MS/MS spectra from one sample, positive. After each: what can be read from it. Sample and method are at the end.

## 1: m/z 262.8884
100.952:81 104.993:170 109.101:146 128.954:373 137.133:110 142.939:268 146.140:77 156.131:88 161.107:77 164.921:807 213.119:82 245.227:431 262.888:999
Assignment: Reads as inorganic or metal-containing ion. (p = 0.80). Elutes at 150 s.

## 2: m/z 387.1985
118.147:16 123.042:89[C5H8NaO2+] 137.057:63[C6H10NaO2+] 138.066:32 138.128:151 139.073:33[C6H12NaO2+] 139.132:20 178.016:23 181.084:263[C8H14NaO3+] 183.063:285[C7H12NaO4+] 187.145:64 195.099:380[C9H16NaO3+] 197.079:65[C8H14NaO4+] 197.115:30[C9H18NaO3+] 223.014:38 239.126:52[C11H20NaO4+] 253.141:81[C12H22NaO4+] 255.121:391[C11H20NaO5+] 255.157:45[C12H24NaO4+] 313.163:291[C14H26NaO6+ loss of C3H6O2] 327.214:32 387.200:999[precursor]
Assignment: Ion C17H32NaO8+, likely [M+Na]+ of C17H32O8; structure open. (p = 0.84). Elutes at 241 s.

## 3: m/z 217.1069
101.059:10 111.044:95[C6H7O2+] 114.128:12 129.055:16[C6H9O3+ loss of C4H8O2] 142.123:62 155.070:357[C8H11O3+ loss of C2H6O2] 157.122:26 161.096:17 168.102:9 173.081:279[C8H13O4+ loss of C2H4O] 175.112:22 175.985:16 185.128:10 189.127:9 199.097:53[C10H15O4+ loss of H2O] 200.128:51 217.107:999[precursor]
Assignment: Tentative composition C10H17O5+. The call may need more than this one scan. (p = 0.66). Elutes at 277 s.
Ranked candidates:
  Lactone G (AA-DEG), O=C1CCCCC(=O)OCCOCCO1 as [M+H]+, p=27%
  bis(2-hydroxyethyl) hexanedioate, O=C(CCCCC(=O)OCCO)OCCO as [M+H-H2O]+, p=11%
  not listed, p=62%

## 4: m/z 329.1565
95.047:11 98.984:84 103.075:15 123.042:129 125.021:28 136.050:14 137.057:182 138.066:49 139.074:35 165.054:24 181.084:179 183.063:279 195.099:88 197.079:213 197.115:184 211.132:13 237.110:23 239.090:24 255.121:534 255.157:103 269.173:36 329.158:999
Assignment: Candidate ion formulas, none certain: C14H26NaO7+, score 0.19. Mass differences fit C2H2O3 to 255.157, C5H8O4 to 197.115. Elutes at 254 s.

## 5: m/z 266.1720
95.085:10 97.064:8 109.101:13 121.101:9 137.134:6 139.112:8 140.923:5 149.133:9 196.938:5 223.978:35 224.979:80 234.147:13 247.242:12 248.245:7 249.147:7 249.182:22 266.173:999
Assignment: Composition C13H25NNaO3+; not identified further. Another ion of the same compound would help confirm this. Elutes at 259 s.

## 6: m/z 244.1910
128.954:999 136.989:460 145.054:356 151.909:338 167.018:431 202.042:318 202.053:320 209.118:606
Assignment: Tentative composition C13H26NO3+. This scan alone may not settle the call. Elutes at 261 s.

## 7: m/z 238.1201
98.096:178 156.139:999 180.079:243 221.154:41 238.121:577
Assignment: Candidate ion formulas, none certain: C9H21NO4P+, score 0.14. Fragments with one fitting formula: 156.139 C9H18NO+, 98.096 C6H12N+. Elutes at 283 s.

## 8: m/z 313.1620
123.042:65[C5H8NaO2+] 137.058:23[C6H10NaO2+] 138.065:64 181.084:569[C8H14NaO3+] 183.063:227[C7H12NaO4+] 195.099:91[C9H16NaO3+] 239.126:25[C11H20NaO4+ loss of C3H6O2] 255.121:77[C11H20NaO5+ loss of C3H6O] 271.168:19 283.116:14 313.162:999[precursor]
Assignment: Ion C14H26NaO6+, likely [M+Na]+ of C14H26O6; structure open. (p = 0.88). Elutes at 252 s.

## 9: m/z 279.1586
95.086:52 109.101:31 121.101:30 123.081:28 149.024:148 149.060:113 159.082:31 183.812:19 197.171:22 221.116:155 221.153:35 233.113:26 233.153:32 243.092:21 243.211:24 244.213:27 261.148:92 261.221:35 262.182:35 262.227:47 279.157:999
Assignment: Mass differences fit H2O to 261.148, CH2O2 to 233.153. Fragments with one fitting formula: 123.081 C8H11O+, 121.101 C9H13+, 109.101 C8H13+, 95.086 C7H11+. Elutes at 297 s.

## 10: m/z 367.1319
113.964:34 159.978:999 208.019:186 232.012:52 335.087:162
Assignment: Composition C17H23N2O5S+; not identified further. This scan alone may not settle the call. Some main peaks are unassigned, so the spectrum may be mixed. Elutes at 229 s.

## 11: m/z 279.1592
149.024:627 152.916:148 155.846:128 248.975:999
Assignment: Tentative composition C16H23O4+. This scan alone may not settle the call. Elutes at 220 s.

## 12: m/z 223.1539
117.091:999[C6H13O2+] 133.086:343[C6H13O3+ loss of C4H10O2] 135.102:23 161.117:22 177.112:30 177.128:29 178.084:31 179.128:33 188.108:21 205.086:22 205.123:25 206.118:37
Assignment: [M+H]+ of C10H22O5; best candidate, uncertain: 3,6,9,12-Tetraoxatetradecan-1-ol, CCOCCOCCOCCOCCO. Likely class: Organooxygen compounds. (p = 0.68). Elutes at 233 s.
Ranked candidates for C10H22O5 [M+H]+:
  3,6,9,12-Tetraoxatetradecan-1-ol, CCOCCOCCOCCOCCO, p=68%
  not listed, p=32%

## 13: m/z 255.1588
95.086:47[C7H11+] 97.101:26 109.101:44[C8H13+] 123.042:409[C5H8NaO2+] 135.117:30 137.096:25 138.066:46 139.075:25 140.144:106 149.133:45[C11H17+] 151.148:36 167.144:29 181.084:999[C8H14NaO3+ loss of C4H10O] 191.142:25 195.138:386[C12H19O2+ loss of H5NaO2] 197.080:38 197.114:83[C9H18NaO3+ loss of C3H6O] 199.097:37 209.156:25 220.216:24 223.095:44 255.157:402[precursor]
Assignment: Tentative composition C12H24NaO4+. (p = 0.69). Elutes at 242 s.

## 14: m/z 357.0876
181.074:221[C10H10N2Na+] 182.025:589[C6H9NNaO2S+] 198.053:999[C10H9NNaO2+] 228.009:26 239.079:122[C12H12N2NaO2+] 253.132:65[C14H18N2NaO+] 262.025:35 285.103:47[C14H18N2NaOS+ loss of C2O3] 313.098:169[C15H18N2NaO2S+ loss of CO2] 329.093:33 357.089:407[precursor]
Assignment: Likely Penicillin G, CC1(C)SC2C(NC(=O)Cc3ccccc3)C(=O)N2C1C(=O)O or a close isomer (C16H18N2O4S, [M+Na]+). Likely class: Peptidomimetics. (p = 0.89). Elutes at 230 s.
Ranked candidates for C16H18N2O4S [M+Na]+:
  Penicillin G, CC1(C)SC2C(NC(=O)Cc3ccccc3)C(=O)N2C1C(=O)O, p=89%
  not listed, p=11%

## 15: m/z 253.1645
103.075:999[C5H11O2+] 105.971:50 123.117:113[C9H15+] 133.086:519[C6H13O3+] 135.946:69 140.144:64 147.102:210[C7H15O3+] 151.974:24 153.957:58 165.993:93 177.112:43[C8H17O4+ loss of C3H8O2] 180.102:106 195.099:331 195.967:105 207.108:28 208.040:49 209.138:33 235.092:32 235.183:57 236.029:71 236.164:37 236.202:25
Assignment: [M+H]+ of C11H24O6; best candidate, uncertain: 2,5,8,11,14-Pentaoxahexadecan-16-ol, COCCOCCOCCOCCOCCO. Likely class: Organooxygen compounds. (p = 0.60). Elutes at 234 s.
Ranked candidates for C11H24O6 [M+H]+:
  2,5,8,11,14-Pentaoxahexadecan-16-ol, COCCOCCOCCOCCOCCO, p=60%
  not listed, p=40%

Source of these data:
Organism or sample type: Homo sapiens
MS platform: LTQ Orbitrap Velos
Study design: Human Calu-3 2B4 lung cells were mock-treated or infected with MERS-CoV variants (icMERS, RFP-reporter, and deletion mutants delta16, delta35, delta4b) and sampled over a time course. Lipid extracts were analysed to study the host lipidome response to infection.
Treatment: MERS-CoV expressing RFP infection
Time: 3 hours
Material: Calu-3 2B4 cells
Method: lipidomics, positive mode
Project: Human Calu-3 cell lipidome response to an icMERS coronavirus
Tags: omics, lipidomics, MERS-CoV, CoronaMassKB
